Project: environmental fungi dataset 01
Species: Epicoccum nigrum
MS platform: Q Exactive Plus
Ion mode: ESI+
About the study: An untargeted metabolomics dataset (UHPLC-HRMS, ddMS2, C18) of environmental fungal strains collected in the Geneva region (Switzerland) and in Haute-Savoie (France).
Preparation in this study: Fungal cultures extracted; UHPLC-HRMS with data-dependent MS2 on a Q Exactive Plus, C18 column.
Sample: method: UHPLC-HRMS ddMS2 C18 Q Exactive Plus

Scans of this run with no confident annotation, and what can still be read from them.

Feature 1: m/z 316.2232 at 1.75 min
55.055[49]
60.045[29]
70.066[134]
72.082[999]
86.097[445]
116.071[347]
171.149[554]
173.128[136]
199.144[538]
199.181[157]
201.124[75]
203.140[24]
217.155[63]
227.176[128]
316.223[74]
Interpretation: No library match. Formula: undetermined. Low-mass fragments fit 171.149 C9H19N2O+, 116.071 C5H10NO2+, 86.097 C5H12N+. Often a marker: 86.097 (leucine or isoleucine immonium); isomers are possible.

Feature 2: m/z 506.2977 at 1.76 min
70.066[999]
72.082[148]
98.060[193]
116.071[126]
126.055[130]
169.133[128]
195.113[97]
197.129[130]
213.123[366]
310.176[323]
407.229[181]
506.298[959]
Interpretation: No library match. Formula: undetermined. Low-mass fragments fit 126.055 C6H8NO2+, 116.071 C5H10NO2+, 98.060 C5H8NO+.

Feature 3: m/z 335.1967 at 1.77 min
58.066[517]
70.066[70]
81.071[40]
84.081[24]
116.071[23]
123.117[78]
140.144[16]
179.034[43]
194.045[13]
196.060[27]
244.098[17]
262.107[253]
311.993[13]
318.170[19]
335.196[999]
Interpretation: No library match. Formula: undetermined. Low-mass fragments fit 123.117 C9H15+, 81.071 C6H9+.

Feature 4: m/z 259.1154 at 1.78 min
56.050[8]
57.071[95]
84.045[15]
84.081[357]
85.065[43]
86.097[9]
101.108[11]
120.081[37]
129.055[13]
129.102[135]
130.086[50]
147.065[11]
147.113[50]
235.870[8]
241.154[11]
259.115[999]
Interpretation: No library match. Formula: undetermined. Low-mass fragments fit 130.086 C6H12NO2+, 129.102 C6H13N2O+, 120.081 C8H10N+, 85.065 C5H9O+, 84.081 C5H10N+. Often a marker: 84.081 (lysine or pipecolate immonium); isomers are possible.

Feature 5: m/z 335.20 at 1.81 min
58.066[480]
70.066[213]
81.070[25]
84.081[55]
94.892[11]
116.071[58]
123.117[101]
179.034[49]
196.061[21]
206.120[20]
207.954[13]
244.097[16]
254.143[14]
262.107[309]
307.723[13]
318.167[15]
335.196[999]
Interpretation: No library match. Formula: undetermined. Low-mass fragments fit 123.117 C9H15+, 116.071 C5H10NO2+, 84.081 C5H10N+, 81.070 C6H9+.

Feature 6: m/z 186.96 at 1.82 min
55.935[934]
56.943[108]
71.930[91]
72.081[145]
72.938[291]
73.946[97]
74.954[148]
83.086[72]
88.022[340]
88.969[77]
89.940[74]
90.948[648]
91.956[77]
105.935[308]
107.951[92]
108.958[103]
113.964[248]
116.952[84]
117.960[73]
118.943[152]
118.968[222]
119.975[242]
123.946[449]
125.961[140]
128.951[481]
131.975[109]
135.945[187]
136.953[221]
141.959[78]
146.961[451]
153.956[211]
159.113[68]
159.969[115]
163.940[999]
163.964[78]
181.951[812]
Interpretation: Reads as inorganic or metal-containing ion. Confidence 0.80.

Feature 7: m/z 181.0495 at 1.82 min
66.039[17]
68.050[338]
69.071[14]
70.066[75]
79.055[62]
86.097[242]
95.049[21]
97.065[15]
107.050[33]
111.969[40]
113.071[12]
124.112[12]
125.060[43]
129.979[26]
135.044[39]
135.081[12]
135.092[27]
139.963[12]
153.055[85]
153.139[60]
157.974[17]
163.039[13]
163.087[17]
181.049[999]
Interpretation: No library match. Formula: undetermined. Low-mass fragments fit 153.055 C8H9O3+, 125.060 C7H9O2+, 107.050 C7H7O+, 95.049 C6H7O+, 79.055 C6H7+.

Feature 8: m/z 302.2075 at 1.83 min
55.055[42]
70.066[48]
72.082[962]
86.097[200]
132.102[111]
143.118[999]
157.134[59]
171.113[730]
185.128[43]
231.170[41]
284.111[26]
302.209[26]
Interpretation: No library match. Formula: undetermined. Low-mass fragments fit 171.113 C8H15N2O2+, 157.134 C8H17N2O+, 143.118 C7H15N2O+, 132.102 C6H14NO2+, 86.097 C5H12N+. Often a marker: 86.097 (leucine or isoleucine immonium); isomers are possible.

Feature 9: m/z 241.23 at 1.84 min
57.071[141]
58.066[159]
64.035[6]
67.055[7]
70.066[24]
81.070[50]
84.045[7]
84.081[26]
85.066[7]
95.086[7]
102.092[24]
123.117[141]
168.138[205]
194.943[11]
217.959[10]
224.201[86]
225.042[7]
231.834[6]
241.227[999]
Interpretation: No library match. Formula: undetermined.

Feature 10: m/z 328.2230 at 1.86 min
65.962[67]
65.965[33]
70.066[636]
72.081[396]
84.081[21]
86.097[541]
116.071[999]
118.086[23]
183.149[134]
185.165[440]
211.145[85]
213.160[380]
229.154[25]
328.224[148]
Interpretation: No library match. Formula: undetermined. Low-mass fragments fit 116.071 C5H10NO2+, 86.097 C5H12N+. Often a marker: 86.097 (leucine or isoleucine immonium); isomers are possible.

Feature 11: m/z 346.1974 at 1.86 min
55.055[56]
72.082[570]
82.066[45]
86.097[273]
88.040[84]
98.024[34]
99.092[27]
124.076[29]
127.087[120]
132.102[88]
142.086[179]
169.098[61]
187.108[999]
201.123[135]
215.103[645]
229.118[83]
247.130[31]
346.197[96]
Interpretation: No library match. Formula: undetermined. Low-mass fragments fit 169.098 C8H13N2O2+, 142.086 C7H12NO2+, 132.102 C6H14NO2+, 127.087 C6H11N2O+, 88.040 C3H6NO2+, 86.097 C5H12N+. Often a marker: 86.097 (leucine or isoleucine immonium); isomers are possible.

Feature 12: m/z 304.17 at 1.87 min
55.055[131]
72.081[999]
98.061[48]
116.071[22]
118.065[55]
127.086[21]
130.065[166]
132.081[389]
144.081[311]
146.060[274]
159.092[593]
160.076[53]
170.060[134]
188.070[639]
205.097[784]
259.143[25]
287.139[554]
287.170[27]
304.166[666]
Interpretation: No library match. Formula: undetermined. Low-mass fragments fit 160.076 C10H10NO+, 146.060 C9H8NO+, 144.081 C10H10N+, 132.081 C9H10N+, 130.065 C9H8N+, 118.065 C8H8N+. Often a marker: 130.065 (indole methylene); isomers are possible.

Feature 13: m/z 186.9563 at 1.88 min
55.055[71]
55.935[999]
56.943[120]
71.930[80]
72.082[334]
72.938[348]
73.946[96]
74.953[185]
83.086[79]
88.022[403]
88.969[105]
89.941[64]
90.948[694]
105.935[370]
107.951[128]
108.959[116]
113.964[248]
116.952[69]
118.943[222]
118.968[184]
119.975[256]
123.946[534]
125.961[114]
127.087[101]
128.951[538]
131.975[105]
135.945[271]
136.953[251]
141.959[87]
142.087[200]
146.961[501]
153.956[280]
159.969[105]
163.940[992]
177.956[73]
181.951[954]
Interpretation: Reads as inorganic or metal-containing ion. Confidence 0.80.

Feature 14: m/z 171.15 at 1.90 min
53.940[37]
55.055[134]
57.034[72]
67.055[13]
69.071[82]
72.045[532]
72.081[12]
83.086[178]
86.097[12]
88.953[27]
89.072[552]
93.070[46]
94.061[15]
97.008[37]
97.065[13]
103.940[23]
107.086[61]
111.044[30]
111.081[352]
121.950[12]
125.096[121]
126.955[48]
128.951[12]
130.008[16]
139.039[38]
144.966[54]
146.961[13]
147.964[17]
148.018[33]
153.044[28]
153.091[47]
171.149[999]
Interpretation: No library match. Formula: undetermined. Low-mass fragments fit 125.096 C8H13O+, 111.081 C7H11O+, 89.072 C3H9N2O+, 83.086 C6H11+.

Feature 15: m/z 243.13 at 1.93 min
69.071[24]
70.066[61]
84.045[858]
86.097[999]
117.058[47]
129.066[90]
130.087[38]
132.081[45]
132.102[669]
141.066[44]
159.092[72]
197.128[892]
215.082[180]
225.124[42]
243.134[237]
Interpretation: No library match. Formula: undetermined. Low-mass fragments fit 132.102 C6H14NO2+, 84.045 C4H6NO+. Often a marker: 84.045 (glutamate or glutamine fragment); isomers are possible.

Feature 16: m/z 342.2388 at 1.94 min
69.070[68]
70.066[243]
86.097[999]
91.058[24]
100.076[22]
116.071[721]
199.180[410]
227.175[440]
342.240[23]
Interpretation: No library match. Formula: undetermined. Low-mass fragments fit 116.071 C5H10NO2+, 86.097 C5H12N+, 69.070 C5H9+. Often a marker: 86.097 (leucine or isoleucine immonium); isomers are possible.
